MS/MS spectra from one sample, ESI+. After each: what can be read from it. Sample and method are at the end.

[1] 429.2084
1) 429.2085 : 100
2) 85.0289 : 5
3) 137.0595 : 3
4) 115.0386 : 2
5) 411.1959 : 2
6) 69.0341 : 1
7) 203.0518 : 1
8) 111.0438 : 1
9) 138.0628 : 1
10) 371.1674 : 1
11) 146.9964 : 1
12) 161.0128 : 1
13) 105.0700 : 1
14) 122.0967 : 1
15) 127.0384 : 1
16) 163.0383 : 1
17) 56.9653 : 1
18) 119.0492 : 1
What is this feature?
Small ions: 122.0967 C8H12N+, 115.0386 C5H7O3+, 111.0438 C6H7O2+, 105.0700 C8H9+, 85.0289 C4H5O2+. Collision energy 27.5.

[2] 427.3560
1) 165.0905 : 100 "C10H13O2+"
2) 69.0704 : 21 "C5H9+"
3) 55.0550 : 17 "C4H7+"
4) 83.0859 : 17 "C6H11+"
5) 137.0958 : 14 "C9H13O+"
6) 81.0703 : 10 "C6H9+"
7) 205.1218 : 9 "C13H17O2+"
8) 95.0857 : 9 "C7H11+"
9) 149.0959 : 9 "C10H13O+"
10) 109.1012 : 8 "C8H13+"
11) 427.3554 : 8 "C29H47O2+ (precursor)"
12) 57.0706 : 8 "C4H9+"
13) 67.0549 : 7 "C5H7+"
14) 119.0853 : 5 "C9H11+"
15) 107.0856 : 5 "C8H11+"
16) 177.0900 : 5 "C11H13O2+"
17) 191.1051 : 5
18) 71.0861 : 5 "C5H11+"
Best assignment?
C29H47O2+; most likely C29H46O2 as [M+H]+. No structure assigned. Likely class: Prenol lipids. Collision energy 27.5.
Structure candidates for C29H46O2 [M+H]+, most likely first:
  CC(C)=CCCC(C)=CCCC(C)CCCC1(C)CCc2c(C)c(O)c(C)c(C)c2O1 0.49
  other 0.51

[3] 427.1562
1) 150.0770 : 100 "C6H8N5+"
2) 295.1138 : 12
3) 97.1013 : 3
4) 55.0550 : 2
Annotation?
Tentatively CC(O)C(NC(=O)N(C)c1ncnc2c1ncn2C1OC(CO)C(O)C1O)C(=O)O (C16H22N6O8, [M+H]+). Likely class: Purine nucleosides. Collision energy 27.5.
Structure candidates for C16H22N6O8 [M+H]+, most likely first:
  CC(O)C(NC(=O)N(C)c1ncnc2c1ncn2C1OC(CO)C(O)C1O)C(=O)O 0.51
  other 0.49

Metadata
Source given for the study: Nerium oleander
MS platform: Q Exactive
Study: Reference metabolome of Nerium oleander, several tissues, redundant spectra removed
